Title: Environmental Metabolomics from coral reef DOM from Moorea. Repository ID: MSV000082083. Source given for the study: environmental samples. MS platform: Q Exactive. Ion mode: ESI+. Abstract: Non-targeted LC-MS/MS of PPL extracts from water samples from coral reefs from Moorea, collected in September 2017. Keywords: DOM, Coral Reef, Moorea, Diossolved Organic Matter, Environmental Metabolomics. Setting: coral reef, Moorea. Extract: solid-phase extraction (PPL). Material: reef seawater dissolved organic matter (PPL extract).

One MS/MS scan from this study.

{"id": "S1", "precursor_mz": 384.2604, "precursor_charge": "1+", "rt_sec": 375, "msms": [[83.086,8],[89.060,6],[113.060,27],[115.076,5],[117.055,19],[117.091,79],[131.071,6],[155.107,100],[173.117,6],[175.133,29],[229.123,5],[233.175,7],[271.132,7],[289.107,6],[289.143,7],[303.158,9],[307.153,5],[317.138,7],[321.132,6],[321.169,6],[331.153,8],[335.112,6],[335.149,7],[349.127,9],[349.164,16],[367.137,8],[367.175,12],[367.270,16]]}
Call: Likely formula C17H34O8 ([M+NH4]+, ion C17H38NO8+). This scan alone may not settle the call.
Peaks: 83.086: C6H11+ | 89.060: C4H9O2+ | 113.060: C6H9O2+ | 115.076: C6H11O2+ | 117.055: C5H9O3+ | 117.091: C6H13O2+ | 131.071: C6H11O3+ | 155.107: C9H15O2+ | 173.117: C9H17O3+ | 175.133: C9H19O3+ | 233.175: C12H25O4+
